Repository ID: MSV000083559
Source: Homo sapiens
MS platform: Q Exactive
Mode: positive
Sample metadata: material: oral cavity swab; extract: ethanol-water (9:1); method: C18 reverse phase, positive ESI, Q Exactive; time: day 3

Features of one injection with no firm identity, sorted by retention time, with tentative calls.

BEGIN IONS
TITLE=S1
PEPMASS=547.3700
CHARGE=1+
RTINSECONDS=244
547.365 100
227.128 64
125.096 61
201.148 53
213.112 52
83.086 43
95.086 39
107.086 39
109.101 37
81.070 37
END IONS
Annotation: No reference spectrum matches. No formula scored well. By mass alone: 109.101 C8H13+, 107.086 C8H11+, 95.086 C7H11+, 83.086 C6H11+, 81.070 C6H9+.

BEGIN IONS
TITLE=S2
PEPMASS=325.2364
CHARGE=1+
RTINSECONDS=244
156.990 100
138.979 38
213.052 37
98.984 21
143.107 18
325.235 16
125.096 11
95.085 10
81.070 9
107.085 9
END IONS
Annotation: Ion formula probably C17H34NaO4+.

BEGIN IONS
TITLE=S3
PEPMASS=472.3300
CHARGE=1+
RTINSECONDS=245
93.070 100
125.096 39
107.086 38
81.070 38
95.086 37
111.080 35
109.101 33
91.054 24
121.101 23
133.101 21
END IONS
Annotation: Ion formula probably C25H46NO7+. The call may need more than this one scan.
Peak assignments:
  m/z 81.070 C6H9+
  m/z 91.054 C7H7+
  m/z 93.070 C7H9+
  m/z 95.086 C7H11+
  m/z 107.086 C8H11+
  m/z 109.101 C8H13+
  m/z 111.080 C7H11O+

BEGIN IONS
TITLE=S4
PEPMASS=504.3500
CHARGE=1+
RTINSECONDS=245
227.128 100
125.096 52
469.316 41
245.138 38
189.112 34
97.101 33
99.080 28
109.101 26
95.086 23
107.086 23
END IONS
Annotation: Ion formula probably C26H50NO8+.
Peak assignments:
  m/z 95.086 C7H11+
  m/z 97.101 C7H13+
  m/z 99.080 C6H11O+
  m/z 107.086 C8H11+
  m/z 109.101 C8H13+
  m/z 189.112 C9H17O4+
  m/z 227.128 C12H19O4+
  m/z 245.138 C12H21O5+
  m/z 469.316 C26H45O7+ (H2O + NH3 lost)

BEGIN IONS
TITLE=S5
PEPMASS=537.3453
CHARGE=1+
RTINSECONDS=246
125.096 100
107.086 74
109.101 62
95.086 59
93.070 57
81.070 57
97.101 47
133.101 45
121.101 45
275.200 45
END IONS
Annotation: Ion formula probably C30H49O8+. This scan alone may not settle the call.
Peak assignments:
  m/z 81.070 C6H9+
  m/z 93.070 C7H9+
  m/z 95.086 C7H11+
  m/z 97.101 C7H13+
  m/z 107.086 C8H11+
  m/z 109.101 C8H13+
  m/z 275.200 C18H27O2+

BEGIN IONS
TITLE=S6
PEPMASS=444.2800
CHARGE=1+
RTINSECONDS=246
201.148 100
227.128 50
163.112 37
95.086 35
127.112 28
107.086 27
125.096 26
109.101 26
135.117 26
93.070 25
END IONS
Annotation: Ion formula probably C19H42NO10+. The call may need more than this one scan.
Peak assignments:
  m/z 93.070 C7H9+
  m/z 95.086 C7H11+
  m/z 107.086 C8H11+
  m/z 109.101 C8H13+
  m/z 127.112 C8H15O+
  m/z 135.117 C10H15+
  m/z 163.112 C11H15O+
  m/z 201.148 C11H21O3+
  m/z 227.128 C12H19O4+
Structure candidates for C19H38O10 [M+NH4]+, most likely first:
  CCOC(=O)CCOCCOCCOCCOCCOCCOCCOCCO (23%)
  OCCOCCOCCOCCOCCOCCOCCOCCOCC1CO1 (3%)
  something else (74%)

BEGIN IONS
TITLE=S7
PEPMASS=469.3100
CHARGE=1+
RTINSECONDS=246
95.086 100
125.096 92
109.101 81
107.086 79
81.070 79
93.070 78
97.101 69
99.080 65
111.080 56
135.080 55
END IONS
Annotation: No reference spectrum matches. Candidate ion formulas, none certain: C33H41O2+ (score 0.40, explains 100%). By mass alone: 109.101 C8H13+, 107.086 C8H11+, 97.101 C7H13+, 95.086 C7H11+, 93.070 C7H9+, 81.070 C6H9+.

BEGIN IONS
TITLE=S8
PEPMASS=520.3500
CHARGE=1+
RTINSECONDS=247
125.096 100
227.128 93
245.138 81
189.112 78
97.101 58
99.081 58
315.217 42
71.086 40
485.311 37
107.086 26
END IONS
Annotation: Ion C26H50NO9+, likely [M+NH4]+ of C26H46O9; structure open.
Peak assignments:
  m/z 71.086 C5H11+
  m/z 97.101 C7H13+
  m/z 99.081 C6H11O+
  m/z 107.086 C8H11+
  m/z 189.112 C9H17O4+
  m/z 227.128 C12H19O4+
  m/z 245.138 C12H21O5+
  m/z 315.217 C17H31O5+
  m/z 485.311 C26H45O8+ (H2O + NH3 lost)

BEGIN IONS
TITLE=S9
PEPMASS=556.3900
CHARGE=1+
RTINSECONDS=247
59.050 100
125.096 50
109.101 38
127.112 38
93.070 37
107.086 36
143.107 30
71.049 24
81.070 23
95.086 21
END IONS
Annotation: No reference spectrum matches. No formula scored well. By mass alone: 109.101 C8H13+, 107.086 C8H11+, 95.086 C7H11+, 93.070 C7H9+, 81.070 C6H9+, 59.050 C3H7O+.

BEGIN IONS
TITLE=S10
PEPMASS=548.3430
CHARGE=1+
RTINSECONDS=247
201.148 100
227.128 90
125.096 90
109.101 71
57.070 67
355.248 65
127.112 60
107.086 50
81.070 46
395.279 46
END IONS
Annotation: Ion formula probably C27H50NO10+.
Peak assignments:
  m/z 57.070 C4H9+
  m/z 81.070 C6H9+
  m/z 107.086 C8H11+
  m/z 109.101 C8H13+
  m/z 127.112 C8H15O+
  m/z 201.148 C11H21O3+
  m/z 227.128 C12H19O4+
  m/z 355.248 C20H35O5+ (C7H15NO5 lost)
  m/z 395.279 C23H39O5+ (C4H11NO5 lost)

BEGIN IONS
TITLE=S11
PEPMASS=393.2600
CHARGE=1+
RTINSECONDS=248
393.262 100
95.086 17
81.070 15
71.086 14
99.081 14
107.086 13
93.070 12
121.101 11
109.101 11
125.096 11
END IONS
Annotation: Ion C21H38NaO5+, likely [M+Na]+ of C21H38O5; structure open.
Peak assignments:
  m/z 71.086 C5H11+
  m/z 81.070 C6H9+
  m/z 93.070 C7H9+
  m/z 95.086 C7H11+
  m/z 99.081 C6H11O+
  m/z 107.086 C8H11+
  m/z 109.101 C8H13+
  m/z 393.262 precursor

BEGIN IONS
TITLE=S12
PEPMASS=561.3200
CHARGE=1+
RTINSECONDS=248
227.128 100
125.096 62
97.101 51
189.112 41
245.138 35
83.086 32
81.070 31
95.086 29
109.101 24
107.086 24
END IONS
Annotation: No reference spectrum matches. Candidate ion formulas, none certain: C35H45O6+ (score 0.12, explains 97%). By mass alone: 109.101 C8H13+, 107.086 C8H11+, 97.101 C7H13+, 95.086 C7H11+, 83.086 C6H11+, 81.070 C6H9+.

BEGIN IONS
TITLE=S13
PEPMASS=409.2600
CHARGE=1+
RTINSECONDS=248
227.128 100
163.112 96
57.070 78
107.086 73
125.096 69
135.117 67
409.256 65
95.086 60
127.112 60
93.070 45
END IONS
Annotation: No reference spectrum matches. Candidate ion formulas, none certain: C23H37O6+ (score 0.24, explains 100%). By mass alone: 135.117 C10H15+, 107.086 C8H11+, 95.086 C7H11+, 93.070 C7H9+, 57.070 C4H9+.

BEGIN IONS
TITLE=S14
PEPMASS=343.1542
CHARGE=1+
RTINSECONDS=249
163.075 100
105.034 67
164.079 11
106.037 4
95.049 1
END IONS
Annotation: [M+H]+ of C20H22O5; best candidate, uncertain: Di(propylene glycol) dibenzoate, CC(COCC(C)OC(=O)c1ccccc1)OC(=O)c1ccccc1.
Peak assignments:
  m/z 105.034 C7H5O+
  m/z 163.075 C10H11O2+ (C10H12O3 lost)
Structure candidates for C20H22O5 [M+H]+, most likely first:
  Di(propylene glycol) dibenzoate, CC(COCC(C)OC(=O)c1ccccc1)OC(=O)c1ccccc1 (61%)
  2-(2-benzoyloxypropoxy)propyl benzoate, CC(COC(=O)c1ccccc1)OCC(C)OC(=O)c1ccccc1 (11%)
  3-(3-benzoyloxypropoxy)propyl benzoate, O=C(OCCCOCCCOC(=O)c1ccccc1)c1ccccc1 (10%)
  2-(1-benzoyloxypropan-2-yloxy)propyl benzoate, CC(COC(=O)c1ccccc1)OC(C)COC(=O)c1ccccc1 (9%)
  something else (9%)

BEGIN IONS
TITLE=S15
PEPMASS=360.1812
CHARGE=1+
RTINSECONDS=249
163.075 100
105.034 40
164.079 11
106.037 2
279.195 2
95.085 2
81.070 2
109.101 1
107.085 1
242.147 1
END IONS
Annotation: [M+NH4]+ of C20H22O5; best candidate, uncertain: Di(propylene glycol) dibenzoate, CC(COCC(C)OC(=O)c1ccccc1)OC(=O)c1ccccc1.
Peak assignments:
  m/z 105.034 C7H5O+
  m/z 163.075 C10H11O2+ (C10H15NO3 lost)
Structure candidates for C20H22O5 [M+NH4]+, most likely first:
  Di(propylene glycol) dibenzoate, CC(COCC(C)OC(=O)c1ccccc1)OC(=O)c1ccccc1 (63%)
  2-(2-benzoyloxypropoxy)propyl benzoate, CC(COC(=O)c1ccccc1)OCC(C)OC(=O)c1ccccc1 (14%)
  2-(1-benzoyloxypropan-2-yloxy)propyl benzoate, CC(COC(=O)c1ccccc1)OC(C)COC(=O)c1ccccc1 (6%)
  3-(3-benzoyloxypropoxy)propyl benzoate, O=C(OCCCOCCCOC(=O)c1ccccc1)c1ccccc1 (4%)
  something else (13%)

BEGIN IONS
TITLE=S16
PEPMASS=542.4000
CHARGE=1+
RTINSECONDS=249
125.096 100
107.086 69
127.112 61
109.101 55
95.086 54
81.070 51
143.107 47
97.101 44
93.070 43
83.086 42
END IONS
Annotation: Ion C30H56NO7+, likely [M+NH4]+ of C30H52O7; structure open. This scan alone may not settle the call.
Peak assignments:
  m/z 81.070 C6H9+
  m/z 83.086 C6H11+
  m/z 93.070 C7H9+
  m/z 95.086 C7H11+
  m/z 97.101 C7H13+
  m/z 107.086 C8H11+
  m/z 109.101 C8H13+
  m/z 127.112 C8H15O+
  m/z 143.107 C8H15O2+
Structure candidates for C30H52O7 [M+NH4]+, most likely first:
  Pseudodehydrothyrsiferol, C=C(CCC(O)C1(C)CCC(C(C)(C)O)O1)C1CCC2OC(C3(C)CCC(C(C)(C)O)O3)CCC2(C)O1 (21%)
  CC(CO)C1CCC(C)(C2CCC(C)(C3CCC(C4(C)CCC(C5(C)CCC(C(C)(C)O)O5)O4)O3)O2)O1 (4%)
  something else (75%)

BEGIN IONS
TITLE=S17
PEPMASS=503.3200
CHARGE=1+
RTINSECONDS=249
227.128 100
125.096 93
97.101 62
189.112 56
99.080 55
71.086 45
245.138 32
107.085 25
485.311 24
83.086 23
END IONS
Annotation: Ion formula probably C26H47O9+. Another ion of the same compound would help confirm this.
Peak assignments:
  m/z 71.086 C5H11+
  m/z 83.086 C6H11+
  m/z 97.101 C7H13+
  m/z 99.080 C6H11O+
  m/z 107.085 C8H11+
  m/z 189.112 C9H17O4+
  m/z 227.128 C12H19O4+
  m/z 245.138 C12H21O5+
  m/z 485.311 C26H45O8+ (H2O lost)

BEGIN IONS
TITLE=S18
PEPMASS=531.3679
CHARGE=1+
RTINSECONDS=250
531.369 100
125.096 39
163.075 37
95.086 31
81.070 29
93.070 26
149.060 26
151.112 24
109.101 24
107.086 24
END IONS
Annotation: Ion C30H52NaO6+, likely [M+Na]+ of C30H52O6; structure open.
Peak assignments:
  m/z 81.070 C6H9+
  m/z 93.070 C7H9+
  m/z 95.086 C7H11+
  m/z 107.086 C8H11+
  m/z 109.101 C8H13+
  m/z 149.060 C9H9O2+
  m/z 151.112 C10H15O+
  m/z 163.075 C10H11O2+
  m/z 531.369 precursor
Structure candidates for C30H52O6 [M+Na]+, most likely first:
  CC(C)=CCCC1(C)OC(C)(C2CCC(C3(C)CCC(C4(C)CCC(C(C)(C)O)O4)O3)O2)CCC1O (21%)
  CC(C)=CCCC(C)(O)C1CCC(C)(C2CCC(C3(C)CCC(C4(C)CCC(C(C)(C)O)O4)O3)O2)O1 (5%)
  something else (74%)

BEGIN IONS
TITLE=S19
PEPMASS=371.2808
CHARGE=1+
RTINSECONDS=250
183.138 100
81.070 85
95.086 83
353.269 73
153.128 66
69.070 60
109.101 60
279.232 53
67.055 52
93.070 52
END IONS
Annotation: Tentatively the lipid MG 18:2;O (C21H38O5, [M+H]+).
Peak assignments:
  m/z 67.055 C5H7+
  m/z 69.070 C5H9+
  m/z 81.070 C6H9+
  m/z 93.070 C7H9+
  m/z 95.086 C7H11+
  m/z 109.101 C8H13+
  m/z 153.128 C10H17O+
  m/z 183.138 C11H19O2+ (C10H20O3 lost)
  m/z 279.232 C18H31O2+ (C3H8O3 lost)
  m/z 353.269 C21H37O4+ (H2O lost)

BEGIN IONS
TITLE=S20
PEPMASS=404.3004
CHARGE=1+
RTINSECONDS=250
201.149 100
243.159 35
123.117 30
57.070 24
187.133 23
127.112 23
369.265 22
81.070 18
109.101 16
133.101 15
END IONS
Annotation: Ion formula probably C21H42NO6+.
Peak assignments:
  m/z 57.070 C4H9+
  m/z 81.070 C6H9+
  m/z 109.101 C8H13+
  m/z 123.117 C9H15+
  m/z 127.112 C8H15O+
  m/z 187.133 C10H19O3+
  m/z 201.149 C11H21O3+
  m/z 243.159 C13H23O4+ (C8H19NO2 lost)
  m/z 369.265 C21H37O5+ (H2O + NH3 lost)

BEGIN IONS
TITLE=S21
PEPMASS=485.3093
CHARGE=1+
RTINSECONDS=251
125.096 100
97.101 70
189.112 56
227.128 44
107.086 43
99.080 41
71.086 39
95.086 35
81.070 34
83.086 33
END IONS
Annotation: Ion formula probably C26H45O8+. The call may need more than this one scan.
Peak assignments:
  m/z 71.086 C5H11+
  m/z 81.070 C6H9+
  m/z 83.086 C6H11+
  m/z 95.086 C7H11+
  m/z 97.101 C7H13+
  m/z 99.080 C6H11O+
  m/z 107.086 C8H11+
  m/z 189.112 C9H17O4+
  m/z 227.128 C12H19O4+

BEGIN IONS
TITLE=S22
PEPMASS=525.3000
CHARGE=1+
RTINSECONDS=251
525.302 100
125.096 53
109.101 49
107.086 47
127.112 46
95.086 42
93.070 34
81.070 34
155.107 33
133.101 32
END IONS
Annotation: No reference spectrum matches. Candidate ion formulas, none certain: C35H41O4+ (score 0.14, explains 100%). By mass alone: 109.101 C8H13+, 107.086 C8H11+, 95.086 C7H11+, 93.070 C7H9+, 81.070 C6H9+.

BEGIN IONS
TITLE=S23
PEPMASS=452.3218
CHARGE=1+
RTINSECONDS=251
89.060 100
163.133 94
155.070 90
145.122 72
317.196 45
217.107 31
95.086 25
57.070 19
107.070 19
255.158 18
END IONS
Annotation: [M+NH4]+ of C22H42O8; best candidate, uncertain: Bis[2-(2-butoxyethoxy)ethyl] hexandioate, CCCCOCCOCCOC(=O)CCCCC(=O)OCCOCCOCCCC.
Peak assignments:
  m/z 57.070 C4H9+
  m/z 89.060 C4H9O2+
  m/z 95.086 C7H11+
  m/z 107.070 C4H11O3+
  m/z 145.122 C8H17O2+
  m/z 155.070 C8H11O3+
  m/z 163.133 C8H19O3+
  m/z 217.107 C10H17O5+
Structure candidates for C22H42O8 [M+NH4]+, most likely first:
  Bis[2-(2-butoxyethoxy)ethyl] hexandioate, CCCCOCCOCCOC(=O)CCCCC(=O)OCCOCCOCCCC (68%)
  bis[2-(2-butoxyethoxy)ethyl] 2-propylpropanedioate, CCCCOCCOCCOC(=O)C(CCC)C(=O)OCCOCCOCCCC (3%)
  something else (29%)

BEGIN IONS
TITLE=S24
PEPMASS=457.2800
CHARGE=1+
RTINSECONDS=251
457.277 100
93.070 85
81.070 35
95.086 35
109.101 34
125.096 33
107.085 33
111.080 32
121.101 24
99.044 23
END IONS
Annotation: Tentatively Bis[2-(2-butoxyethoxy)ethyl] hexandioate, CCCCOCCOCCOC(=O)CCCCC(=O)OCCOCCOCCCC or a related isomer (C22H42O8, [M+Na]+). Another ion of the same compound would help confirm this.
Peak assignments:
  m/z 81.070 C6H9+
  m/z 93.070 C7H9+
  m/z 95.086 C7H11+
  m/z 99.044 C5H7O2+
  m/z 107.085 C8H11+
  m/z 109.101 C8H13+
  m/z 111.080 C7H11O+
  m/z 457.277 precursor

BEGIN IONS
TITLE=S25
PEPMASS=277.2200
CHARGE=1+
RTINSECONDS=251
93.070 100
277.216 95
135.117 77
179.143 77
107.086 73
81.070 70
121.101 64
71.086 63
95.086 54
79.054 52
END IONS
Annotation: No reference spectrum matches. No formula scored well. By mass alone: 71.086 C5H11+.

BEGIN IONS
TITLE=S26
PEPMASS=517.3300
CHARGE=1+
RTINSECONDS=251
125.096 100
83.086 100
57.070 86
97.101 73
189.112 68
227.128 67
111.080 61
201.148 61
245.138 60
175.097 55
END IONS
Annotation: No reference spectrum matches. Candidate ion formulas, none certain: C26H49N2O6S+ (score 0.33, explains 100%); C27H50O7P+ (score 0.15, explains 100%). By mass alone: 97.101 C7H13+, 83.086 C6H11+, 57.070 C4H9+.

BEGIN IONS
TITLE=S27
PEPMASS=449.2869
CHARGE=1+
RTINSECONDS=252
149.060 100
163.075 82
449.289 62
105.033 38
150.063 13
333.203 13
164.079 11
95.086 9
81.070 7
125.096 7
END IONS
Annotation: Ion formula probably C24H42NaO6+.
Peak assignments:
  m/z 81.070 C6H9+
  m/z 95.086 C7H11+
  m/z 105.033 C7H5O+
  m/z 149.060 C9H9O2+
  m/z 163.075 C10H11O2+
  m/z 333.203 C18H30NaO4+ (C6H12O2 lost)
  m/z 449.289 precursor

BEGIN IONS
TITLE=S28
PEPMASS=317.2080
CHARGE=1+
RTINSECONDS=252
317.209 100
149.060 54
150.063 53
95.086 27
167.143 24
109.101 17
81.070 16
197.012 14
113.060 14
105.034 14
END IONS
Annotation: Ion formula probably C20H29O3+. This scan alone may not settle the call.
Peak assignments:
  m/z 81.070 C6H9+
  m/z 95.086 C7H11+
  m/z 105.034 C7H5O+
  m/z 109.101 C8H13+
  m/z 113.060 C6H9O2+
  m/z 149.060 C9H9O2+ (C11H20O lost)
  m/z 167.143 C11H19O+ (C9H10O2 lost)
  m/z 317.209 precursor

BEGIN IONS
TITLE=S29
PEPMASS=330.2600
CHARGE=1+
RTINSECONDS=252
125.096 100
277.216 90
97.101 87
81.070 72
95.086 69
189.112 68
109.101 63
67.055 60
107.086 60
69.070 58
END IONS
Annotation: Ion formula probably C16H37NNaO4+. Another ion of the same compound would help confirm this.
Peak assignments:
  m/z 67.055 C5H7+
  m/z 69.070 C5H9+
  m/z 81.070 C6H9+
  m/z 95.086 C7H11+
  m/z 97.101 C7H13+
  m/z 107.086 C8H11+
  m/z 109.101 C8H13+

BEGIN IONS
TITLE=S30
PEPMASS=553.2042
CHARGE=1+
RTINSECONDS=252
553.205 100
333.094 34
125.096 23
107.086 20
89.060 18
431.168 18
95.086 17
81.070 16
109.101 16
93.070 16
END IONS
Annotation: Ion formula probably C28H34NaO10+. This scan alone may not settle the call.
Peak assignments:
  m/z 81.070 C6H9+
  m/z 89.060 C4H9O2+
  m/z 93.070 C7H9+
  m/z 95.086 C7H11+
  m/z 107.086 C8H11+
  m/z 109.101 C8H13+
  m/z 553.205 precursor

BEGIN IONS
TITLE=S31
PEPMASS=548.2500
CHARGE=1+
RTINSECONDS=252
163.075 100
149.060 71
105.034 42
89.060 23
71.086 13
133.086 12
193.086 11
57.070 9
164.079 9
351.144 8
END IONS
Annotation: Ion C28H38NO10+, likely [M+NH4]+ of C28H34O10; structure open. This scan alone may not settle the call.
Peak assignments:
  m/z 57.070 C4H9+
  m/z 71.086 C5H11+
  m/z 89.060 C4H9O2+
  m/z 105.034 C7H5O+
  m/z 149.060 C9H9O2+
  m/z 163.075 C10H11O2+
  m/z 193.086 C11H13O3+
  m/z 351.144 C18H23O7+ (C10H15NO3 lost)

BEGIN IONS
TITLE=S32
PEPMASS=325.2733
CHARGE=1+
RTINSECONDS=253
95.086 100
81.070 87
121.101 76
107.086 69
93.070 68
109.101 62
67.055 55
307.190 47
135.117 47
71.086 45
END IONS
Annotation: Ion C20H37O3+, likely [M+H]+ of C20H36O3; structure open. Likely class: Fatty Acyls.
Peak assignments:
  m/z 67.055 C5H7+
  m/z 71.086 C5H11+
  m/z 81.070 C6H9+
  m/z 93.070 C7H9+
  m/z 95.086 C7H11+
  m/z 107.086 C8H11+
  m/z 109.101 C8H13+
  m/z 135.117 C10H15+ (C10H22O3 lost)

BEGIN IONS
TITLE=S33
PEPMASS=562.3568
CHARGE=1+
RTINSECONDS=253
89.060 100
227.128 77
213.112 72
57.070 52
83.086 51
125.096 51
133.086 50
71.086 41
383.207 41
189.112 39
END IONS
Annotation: Ion formula probably C28H52NO10+.
Peak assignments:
  m/z 57.070 C4H9+
  m/z 71.086 C5H11+
  m/z 83.086 C6H11+
  m/z 89.060 C4H9O2+
  m/z 189.112 C9H17O4+
  m/z 213.112 C11H17O4+
  m/z 227.128 C12H19O4+

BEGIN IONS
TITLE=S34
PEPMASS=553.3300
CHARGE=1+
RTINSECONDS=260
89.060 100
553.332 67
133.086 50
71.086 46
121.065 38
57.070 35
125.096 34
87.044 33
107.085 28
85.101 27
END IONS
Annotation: Ion formula probably C28H50NaO9+.
Peak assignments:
  m/z 57.070 C4H9+
  m/z 71.086 C5H11+
  m/z 85.101 C6H13+
  m/z 87.044 C4H7O2+
  m/z 89.060 C4H9O2+
  m/z 107.085 C8H11+
  m/z 121.065 C8H9O+
  m/z 553.332 precursor
